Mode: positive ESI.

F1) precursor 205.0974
[84.0784,4] [84.9600,6] [86.0299,5] [87.9622,4] [90.9493,5] [91.0552,12](C7H7+) [98.9751,24] [99.9765,5] [109.0638,4] [115.0562,30] [116.9875,5] [117.0573,32] [118.0653,100](C8H8N+ from *c1c[nH]c2ccccc12) [119.0682,19] [123.8849,4] [124.0586,5] [125.9584,6] [130.0649,22](C9H8N+ indolylmethyl (quinolinium)) [130.9639,4] [131.0700,5] [132.0809,48](C9H10N+ from *Cc1c[nH]c2ccccc12) [132.9690,4] [133.0355,4] [142.0636,19] [143.0712,40] [144.0797,36](C10H10N+ loss of CH3NO2) [146.0582,77] [147.0643,15] [151.0462,4] [155.0582,16] [158.9619,5] [160.0866,5] [160.9980,6] [170.0611,29](C11H8NO+ loss of H2O + NH3) [188.0701,40](C11H10NO2+ loss of NH3) [189.0715,9]
Call: [M+H]+ of C11H12N2O2, probably Tryptophan, NC(Cc1c[nH]c2ccccc12)C(=O)O. A better scan would help confirm this. It comes off at 1.9 min.
Ranked candidates for C11H12N2O2 [M+H]+: Tryptophan, NC(Cc1c[nH]c2ccccc12)C(=O)O 75% | something else 25%

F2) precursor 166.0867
[74.9518,9] [79.0546,20](C6H7+ from *c1ccccc1) [84.9584,28] [93.0707,17](C7H9+ from *Cc1ccccc1) [95.0502,13](C6H7O+ loss of C3H5NO) [102.9698,4] [103.0526,46] [104.0120,7] [105.0417,12] [108.9586,6] [118.9415,11] [119.0488,10](C8H7O+ loss of CH5NO) [120.0812,100](C8H10N+ phenylalanine immonium) [120.9634,7] [121.0871,17] [121.9298,4] [122.9026,7] [123.0786,7] [128.9826,6] [142.9670,3] [148.0737,11] [148.1337,2] [166.0895,6]
Call: [M+H]+ of C9H11NO2, probably Phenylalanine, NC(Cc1ccccc1)C(=O)O. Class: Carboxylic acids and derivatives. A better scan would help confirm this. It comes off at 2.1 min.
Ranked candidates for C9H11NO2 [M+H]+: Phenylalanine, NC(Cc1ccccc1)C(=O)O 85% | something else 15%

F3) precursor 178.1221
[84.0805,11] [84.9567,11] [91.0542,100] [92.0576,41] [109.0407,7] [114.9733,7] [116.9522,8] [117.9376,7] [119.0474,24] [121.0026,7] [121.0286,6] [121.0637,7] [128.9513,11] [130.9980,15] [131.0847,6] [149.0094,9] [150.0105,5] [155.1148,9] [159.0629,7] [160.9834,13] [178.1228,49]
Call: Ion C11H16NO+, likely [M+H]+ of C11H15NO; structure open. It comes off at 2.2 min.

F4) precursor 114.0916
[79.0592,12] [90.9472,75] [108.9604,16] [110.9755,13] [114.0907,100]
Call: The ion is C6H12NO+. Some main peaks are unassigned, so the spectrum may be mixed. It comes off at 2.3 min.

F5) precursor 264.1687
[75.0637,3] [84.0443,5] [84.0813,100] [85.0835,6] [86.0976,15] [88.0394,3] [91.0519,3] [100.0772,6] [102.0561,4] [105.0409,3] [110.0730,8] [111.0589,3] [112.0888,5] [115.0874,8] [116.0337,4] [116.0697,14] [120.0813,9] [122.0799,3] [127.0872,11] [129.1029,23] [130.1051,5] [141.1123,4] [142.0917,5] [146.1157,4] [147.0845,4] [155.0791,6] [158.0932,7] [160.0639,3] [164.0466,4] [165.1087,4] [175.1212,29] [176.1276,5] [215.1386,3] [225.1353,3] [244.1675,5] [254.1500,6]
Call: Low-mass fragments fit 116.0697 C5H10NO2+, 115.0874 C5H11N2O+, 86.0976 C5H12N+, 84.0813 C5H10N+. Commonly read as 84.0813 (lysine or pipecolate immonium), though other structures fit. It comes off at 2.3 min.

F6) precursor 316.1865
[81.0447,5](C4H5N2+) [83.0609,5](C4H7N2+) [84.0441,21](C4H6NO+) [84.0807,100](C5H10N+) [85.0453,4] [85.0847,11] [86.0964,32](C5H12N+) [93.0450,2] [98.0609,4] [100.0770,3] [102.0530,4] [103.0515,3] [110.0710,24](C5H8N3+) [111.0751,3] [112.0831,3] [116.0324,3] [116.0694,2] [120.0817,7](C8H10N+) [124.0864,3] [127.0897,4] [129.1017,22](C6H13N2O+) [130.0662,5](C9H8N+) [130.1014,6] [134.0695,3] [136.0684,4] [153.1047,4] [156.0770,3] [159.1115,3] [175.1193,4] [178.1346,4] [185.0892,4] [203.1040,12](C8H15N2O4+) [229.1563,10](C11H21N2O3+ loss of C3H5NO2) [255.1381,2] [269.1615,2] [316.1825,3]
Call: Ion C14H26N3O5+, likely [M+H]+ of C14H25N3O5; structure open. A better scan would help confirm this. It comes off at 2.3 min.

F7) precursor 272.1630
[82.0659,4] [84.0442,12](C4H6NO+) [84.0813,100](C5H10N+) [85.0643,3] [85.0831,7] [86.0972,21](C5H12N+) [87.0552,3] [91.0530,2] [93.0675,3] [94.0692,2] [95.0594,3] [96.0813,3] [103.0525,3] [110.0712,4] [113.0622,4] [115.0844,6] [116.0710,2] [120.0821,14](C8H10N+) [128.0707,4] [129.1034,23] [130.1028,5] [141.0996,5] [147.1124,4] [151.0870,4] [155.0849,3] [156.0767,5] [164.0903,3] [167.1123,2] [185.1041,4] [201.1328,3] [206.1334,3] [213.1334,2] [215.1258,3] [245.1651,5] [255.1521,3] [272.1595,3]
Call: Ion C17H22NO2+, likely [M+H]+ of C17H21NO2; structure open. A better scan would help confirm this. It comes off at 2.3 min.

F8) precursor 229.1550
[74.9532,10] [81.0332,8](C5H5O+) [84.0804,100](C5H10N+) [85.0855,16] [86.0964,78](C5H12N+) [91.0544,11](C7H7+) [96.0824,9] [104.1069,10](C5H14NO+) [110.0716,16] [114.9709,8] [116.0713,74](C5H10NO2+) [117.0741,8] [118.9394,8] [118.9986,10] [126.1270,13](C8H16N+) [129.1044,8] [131.0620,12] [132.0781,12] [133.0849,11] [138.0650,10] [139.0476,10] [140.0887,9] [149.1041,11] [150.0561,10] [151.0761,9](C9H11O2+ loss of C2H10N2O) [152.0900,14] [155.0951,11] [159.0915,23](C10H11N2+ loss of CH10O3) [169.1381,11] [176.0778,9] [178.1331,23] [186.0865,12] [195.1162,10] [208.1461,8] [226.1558,10] [229.1563,13](C11H21N2O3+ (precursor))
Call: Best ion formula, uncertain: C11H21N2O3+. Class: Carboxylic acids and derivatives. It comes off at 2.3 min.

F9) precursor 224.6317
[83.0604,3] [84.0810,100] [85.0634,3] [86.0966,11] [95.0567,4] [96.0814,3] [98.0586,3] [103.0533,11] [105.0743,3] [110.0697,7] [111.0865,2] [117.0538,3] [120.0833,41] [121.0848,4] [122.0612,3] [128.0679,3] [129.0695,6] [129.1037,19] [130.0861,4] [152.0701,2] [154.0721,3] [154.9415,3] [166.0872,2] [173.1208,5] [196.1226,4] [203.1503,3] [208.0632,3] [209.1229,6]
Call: No annotation. It comes off at 2.3 min.

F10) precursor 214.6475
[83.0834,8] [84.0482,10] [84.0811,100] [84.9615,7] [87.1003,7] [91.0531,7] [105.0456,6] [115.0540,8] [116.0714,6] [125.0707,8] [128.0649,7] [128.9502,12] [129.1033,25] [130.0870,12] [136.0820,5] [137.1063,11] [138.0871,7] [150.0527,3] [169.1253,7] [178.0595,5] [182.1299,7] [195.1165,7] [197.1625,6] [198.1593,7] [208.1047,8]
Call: No confident match or formula. It comes off at 2.3 min.

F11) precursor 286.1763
[82.0645,6](C5H8N+) [83.0669,4] [84.0441,13](C4H6NO+) [84.0811,100](C5H10N+) [85.0832,7] [86.0515,5] [86.0968,26](C5H12N+) [96.0833,4] [102.0541,8](C4H8NO2+) [109.0765,5](C6H9N2+) [110.0706,21](C5H8N3+) [111.0744,7] [112.0818,11] [115.0856,11](C5H11N2O+) [120.0823,7] [126.0552,5](C6H8NO2+) [127.0883,12] [128.9310,4] [129.1021,30](C6H13N2O+) [130.0673,7] [130.0864,6](C6H12NO2+) [136.0692,5] [140.0808,5](C6H10N3O+) [144.0607,4] [156.0742,9] [159.0932,5] [166.1044,6] [167.1191,4](C9H15N2O+) [172.0871,6](C10H10N3+) [183.1496,5](C10H19N2O+) [186.0999,5] [187.1125,5] [209.1106,6] [214.1002,5] [254.1681,5] [286.1765,7](C13H24N3O4+ (precursor))
Call: Best ion formula, uncertain: C13H24N3O4+. Class: Carboxylic acids and derivatives. It comes off at 2.3 min.

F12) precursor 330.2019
[84.0447,17](C4H6NO+) [84.0812,100](C5H10N+) [85.0857,6] [86.0969,34](C5H12N+) [88.0396,8](C3H6NO2+) [91.0521,5] [96.0492,3] [96.0797,4] [98.0614,4] [100.0737,5] [110.0713,17](C5H8N3+) [111.0942,4] [113.0703,3] [115.0871,6](C5H11N2O+) [116.0710,6](C5H10NO2+) [120.9575,3] [122.0721,5](C6H8N3+) [122.0988,3] [129.1022,24](C6H13N2O+) [130.0842,3] [159.0793,5] [171.1135,6](C8H15N2O2+) [183.1519,5] [185.1666,5] [187.1073,5](C8H15N2O3+) [199.1101,6] [201.1349,4] [205.1302,6] [211.1461,4] [217.1155,10] [226.1531,5](C11H20N3O2+) [228.1735,3] [229.1563,16](C11H21N2O3+) [244.1592,4] [309.1824,3] [330.2032,6](C15H28N3O5+ (precursor))
Call: Best ion formula, uncertain: C15H28N3O5+. A better scan would help confirm this. It comes off at 2.3 min.

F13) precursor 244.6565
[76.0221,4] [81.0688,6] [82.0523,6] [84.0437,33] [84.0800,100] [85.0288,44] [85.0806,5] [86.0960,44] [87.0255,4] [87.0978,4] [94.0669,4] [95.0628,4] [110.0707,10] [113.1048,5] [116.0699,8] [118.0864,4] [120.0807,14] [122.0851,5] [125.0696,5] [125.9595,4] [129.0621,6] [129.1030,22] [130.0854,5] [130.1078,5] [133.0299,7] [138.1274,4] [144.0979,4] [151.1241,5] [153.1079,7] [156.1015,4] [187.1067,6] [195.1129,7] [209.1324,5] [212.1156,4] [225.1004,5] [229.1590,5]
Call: No confident match or formula. It comes off at 2.4 min.

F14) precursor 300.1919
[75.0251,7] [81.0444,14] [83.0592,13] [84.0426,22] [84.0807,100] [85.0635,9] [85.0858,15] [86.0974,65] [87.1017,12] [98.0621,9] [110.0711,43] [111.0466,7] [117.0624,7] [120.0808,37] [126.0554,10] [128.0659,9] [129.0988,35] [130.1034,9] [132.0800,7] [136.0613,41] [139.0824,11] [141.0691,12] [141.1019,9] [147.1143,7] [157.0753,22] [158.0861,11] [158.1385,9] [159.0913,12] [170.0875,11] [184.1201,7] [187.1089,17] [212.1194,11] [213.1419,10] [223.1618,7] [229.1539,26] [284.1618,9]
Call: Low-mass fragments fit 120.0808 C8H10N+, 86.0974 C5H12N+, 84.0807 C5H10N+. Commonly read as 120.0808 (phenylalanine immonium), 86.0974 (leucine or isoleucine immonium), 84.0807 (lysine or pipecolate immonium), though other structures fit. Candidate ion formulas, none certain: C14H26N3O4+, score 0.33. It comes off at 2.4 min.

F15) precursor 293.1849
[84.0447,10](C4H6NO+) [84.0806,100](C5H10N+) [85.0868,10] [86.0966,17](C5H12N+) [87.1009,6] [96.0475,5] [103.0538,7](C8H7+) [110.0706,28] [111.0664,5] [113.0726,4] [116.0686,5] [118.0298,8](C7H4NO+) [120.0798,35](C8H10N+) [122.0740,4] [129.1005,17] [130.0454,4] [130.0668,6] [130.1094,5] [141.0652,4] [146.0605,6](C9H8NO+) [149.0733,7] [156.0990,4] [164.0942,5] [167.1063,4](C10H15O2+) [172.1123,5](C12H14N+) [180.0890,4] [185.0989,5] [195.1110,13](C10H15N2O2+ loss of C6H10O) [203.1585,5] [205.1073,7] [208.9837,5] [214.1388,5] [217.1132,4] [226.1201,4] [226.1554,5] [252.9780,4]
Call: Ion C16H25N2O3+, likely [M+H]+ of C16H24N2O3; structure open. A better scan would help confirm this. It comes off at 2.4 min.

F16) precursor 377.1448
[83.0598,7](C4H7N2+) [84.0445,23](C4H6NO+) [84.0808,76](C5H10N+) [86.0961,31](C5H12N+) [91.0552,7](C7H7+) [93.0421,4] [95.0609,4](C5H7N2+) [102.0565,6] [103.0547,4](C8H7+) [104.0540,6] [110.0706,20](C5H8N3+) [118.0656,7](C8H8N+) [120.0800,18](C8H10N+) [127.0864,7](C6H11N2O+) [129.1016,25](C6H13N2O+) [130.0671,9] [141.0997,7] [145.0759,16](C9H9N2+) [146.0606,4](C9H8NO+) [155.0802,5](C7H11N2O2+) [156.1033,5](C8H14NO2+) [158.0638,5] [168.1193,4] [170.0705,9](C10H8N3+) [172.0872,84](C10H10N3+) [173.0870,7] [185.0949,5] [187.1078,6](C8H15N2O3+) [190.0993,5] [198.0662,50](C11H8N3O+) [200.0821,9](C11H10N3O+) [216.0766,48](C11H10N3O2+) [217.0848,4] [243.0882,100] [244.0927,10] [377.1458,42](C17H21N4O6+ (precursor))
Call: [M+H]+ of C17H20N4O6, probably Riboflavin, Cc1cc2nc3c(=O)[nH]c(=O)nc-3n(CC(O)C(O)C(O)CO)c2cc1C. Class: Pteridines and derivatives. It comes off at 2.4 min.
Ranked candidates for C17H20N4O6 [M+H]+: Riboflavin, Cc1cc2nc3c(=O)[nH]c(=O)nc-3n(CC(O)C(O)C(O)CO)c2cc1C 79% | Cc1cc2nc(-c3nnco3)c(=O)n(CC(O)C(O)C(O)CO)c2cc1C 7% | Cc1cc2nc3[nH]c(=O)n(CC(O)C(O)C(O)CO)c(=O)c3nc2cc1C 6% | something else 8%

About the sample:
Source: Mus musculus
Mass spectrometer: maXis
Title: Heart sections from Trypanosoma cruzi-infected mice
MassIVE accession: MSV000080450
